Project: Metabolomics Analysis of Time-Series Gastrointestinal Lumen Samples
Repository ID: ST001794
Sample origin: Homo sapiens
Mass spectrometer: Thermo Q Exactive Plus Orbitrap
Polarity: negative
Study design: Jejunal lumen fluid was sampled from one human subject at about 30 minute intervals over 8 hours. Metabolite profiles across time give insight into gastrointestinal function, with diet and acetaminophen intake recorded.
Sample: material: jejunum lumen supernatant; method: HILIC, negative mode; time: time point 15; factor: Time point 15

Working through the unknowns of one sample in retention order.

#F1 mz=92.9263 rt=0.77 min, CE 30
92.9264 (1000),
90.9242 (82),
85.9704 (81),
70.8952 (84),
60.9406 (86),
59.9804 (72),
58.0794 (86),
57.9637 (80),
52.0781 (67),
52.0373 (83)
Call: Reads as inorganic or metal-containing ion. Estimated probability 0.65.

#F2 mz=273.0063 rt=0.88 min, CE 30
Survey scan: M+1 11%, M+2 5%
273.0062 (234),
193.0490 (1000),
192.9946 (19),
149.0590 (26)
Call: Ion C10H9O7S-, likely [M-H]- of C10H10O7S; structure open. Estimated probability 0.74.
Assigned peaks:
- 193.0490 C10H9O4- (loss of SO3)
- 273.0062 C10H9O7S- precursor

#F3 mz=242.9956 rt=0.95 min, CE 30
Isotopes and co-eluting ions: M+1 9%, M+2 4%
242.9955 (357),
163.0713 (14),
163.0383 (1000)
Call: Ion C9H7O6S-, likely [M-H]- of C9H8O6S; structure open. Estimated probability 0.86.
Assigned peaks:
- 163.0383 C9H7O3- (loss of SO3)
- 242.9955 C9H7O6S- precursor

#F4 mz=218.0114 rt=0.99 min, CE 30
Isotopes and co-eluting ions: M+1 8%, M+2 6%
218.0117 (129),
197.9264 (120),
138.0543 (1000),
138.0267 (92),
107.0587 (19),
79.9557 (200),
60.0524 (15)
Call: Neutral losses: SO3 to 138.0543. Ranked ion formulas (unconfirmed): C7H8NO5S- (61% of fragment height). If right, neutral C7H9NO5S, [M-H]-. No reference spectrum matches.

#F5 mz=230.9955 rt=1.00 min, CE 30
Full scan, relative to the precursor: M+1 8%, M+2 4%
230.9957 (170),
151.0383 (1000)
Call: Ion C8H7O6S-, likely [M-H]- of C8H8O6S; structure open. This scan alone may not settle the call. Estimated probability 0.82.
Structure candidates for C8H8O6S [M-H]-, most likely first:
- [(E)-2-(3,4-dihydroxyphenyl)ethenyl] hydrogen sulfate, O=S(=O)(O)OC=Cc1ccc(O)c(O)c1, p=10%
- 2-(2,3-dihydroxyphenyl)ethenyl hydrogen sulfate, O=S(=O)(O)OC=Cc1cccc(O)c1O, p=6%
- 2,4-Dihydroxyacetophenone 5-sulfate, CC(=O)c1ccc(O)cc1OS(=O)(=O)O, p=4%
- not listed, p=80%
Assigned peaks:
- 151.0383 C8H7O3- (loss of SO3)
- 230.9957 C8H7O6S- precursor

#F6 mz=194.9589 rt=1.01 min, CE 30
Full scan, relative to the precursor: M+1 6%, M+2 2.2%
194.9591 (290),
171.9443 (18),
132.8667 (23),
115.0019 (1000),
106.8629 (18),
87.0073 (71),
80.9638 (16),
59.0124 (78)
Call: Tentative composition C4H3O7S-. Estimated probability 0.75.
Assigned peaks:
- 59.0124 C2H3O2- (loss of C2O5S)
- 87.0073 C3H3O3- (loss of CO4S)
- 115.0019 C4H3O4- (loss of SO3)
- 194.9591 C4H3O7S- precursor

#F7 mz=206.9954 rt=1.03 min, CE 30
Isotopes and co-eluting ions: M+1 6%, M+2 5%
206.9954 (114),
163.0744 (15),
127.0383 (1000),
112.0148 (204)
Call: Tentative composition C6H7O6S-. Another ion of the same compound would help confirm this. Estimated probability 0.84.
Assigned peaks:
- 112.0148 C5H4O3-•
- 127.0383 C6H7O3- (loss of SO3)
- 206.9954 C6H7O6S- precursor

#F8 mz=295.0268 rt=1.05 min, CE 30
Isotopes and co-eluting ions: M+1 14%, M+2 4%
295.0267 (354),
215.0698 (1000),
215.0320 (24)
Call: Ion C13H11O6S-, likely [M-H]- of C13H12O6S; structure open. Estimated probability 0.84.
Assigned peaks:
- 215.0698 C13H11O3- (loss of SO3)
- 295.0267 C13H11O6S- precursor

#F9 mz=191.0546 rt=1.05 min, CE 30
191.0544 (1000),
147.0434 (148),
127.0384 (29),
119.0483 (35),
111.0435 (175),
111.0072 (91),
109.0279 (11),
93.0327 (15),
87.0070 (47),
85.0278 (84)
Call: Likely Quinic acid, O=C(O)C1(O)CC(O)C(O)C(O)C1 (C7H12O6, [M-H]-). This scan alone may not settle the call. Estimated probability 0.74. The spectrum may be mixed.
Structure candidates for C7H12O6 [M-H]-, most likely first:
- Quinic acid, O=C(O)C1(O)CC(O)C(O)C(O)C1, p=74%
- not listed, p=26%
Assigned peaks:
- 85.0278 C4H5O2- (loss of C3H6O4)
- 87.0070 C3H3O3- (loss of C4H8O3)
- 93.0327 C6H5O- (loss of CH6O5)
- 109.0279 C6H5O2- (loss of CH6O4)
- 111.0072 C5H3O3- (loss of C2H8O3)
- 111.0435 C6H7O2- (loss of CH4O4)
- 127.0384 C6H7O3- (loss of CH2O2 + H2O)
- 191.0544 C7H11O6- precursor

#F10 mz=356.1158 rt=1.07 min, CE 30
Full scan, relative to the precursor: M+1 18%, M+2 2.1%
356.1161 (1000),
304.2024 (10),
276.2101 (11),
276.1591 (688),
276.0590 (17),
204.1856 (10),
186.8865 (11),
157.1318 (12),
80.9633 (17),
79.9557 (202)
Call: Ranked ion formulas (unconfirmed): C16H22NO6S- (56% of fragment height). If right, neutral C16H23NO6S, [M-H]-. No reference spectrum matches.

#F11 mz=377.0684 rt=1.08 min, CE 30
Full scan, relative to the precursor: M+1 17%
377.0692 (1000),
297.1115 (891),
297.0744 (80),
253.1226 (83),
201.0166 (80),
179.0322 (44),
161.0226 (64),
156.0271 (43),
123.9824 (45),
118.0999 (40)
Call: Ranked ion formulas (unconfirmed): C18H17O7S- (76% of fragment height). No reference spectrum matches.

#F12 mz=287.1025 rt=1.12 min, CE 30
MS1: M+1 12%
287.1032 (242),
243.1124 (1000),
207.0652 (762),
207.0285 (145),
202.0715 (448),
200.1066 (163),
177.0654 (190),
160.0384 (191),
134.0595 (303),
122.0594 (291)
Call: Tentative composition C15H15N2O4-. Estimated probability 0.76.
Assigned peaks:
- 122.0594 C7H8NO- (loss of C8H7NO3)
- 134.0595 C8H8NO- (loss of C7H7NO3)
- 160.0384 C9H6NO2- (loss of C6H9NO2)
- 177.0654 C9H9N2O2- (loss of C6H6O2)
- 200.1066 C13H14NO- (loss of C2HNO3)
- 207.0652 C11H11O4- (loss of C4H4N2)
- 243.1124 C14H15N2O2- (loss of CO2)
- 287.1032 C15H15N2O4- precursor

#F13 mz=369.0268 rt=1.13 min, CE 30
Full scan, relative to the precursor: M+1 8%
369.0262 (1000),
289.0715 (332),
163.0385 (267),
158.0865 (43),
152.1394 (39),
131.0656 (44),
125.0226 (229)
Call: Tentative composition C15H13O9S-. Another ion of the same compound would help confirm this. Estimated probability 0.72.
Assigned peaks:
- 125.0226 C6H5O3-
- 163.0385 C9H7O3-
- 369.0262 C15H13O9S- precursor

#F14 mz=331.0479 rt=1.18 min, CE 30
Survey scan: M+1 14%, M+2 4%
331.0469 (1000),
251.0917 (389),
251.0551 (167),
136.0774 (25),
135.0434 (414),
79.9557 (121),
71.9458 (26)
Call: Ion formula C13H15O8S-; adduct and structure open. Another ion of the same compound would help confirm this.

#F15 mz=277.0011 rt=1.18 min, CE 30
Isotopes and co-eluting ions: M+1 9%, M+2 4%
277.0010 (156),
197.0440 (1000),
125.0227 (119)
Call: Ion C9H9O8S-, likely [M-H]- of C9H10O8S; structure open. Estimated probability 0.74.
Assigned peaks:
- 125.0227 C6H5O3- (loss of C3H4O5S)
- 197.0440 C9H9O5- (loss of SO3)
- 277.0010 C9H9O8S- precursor
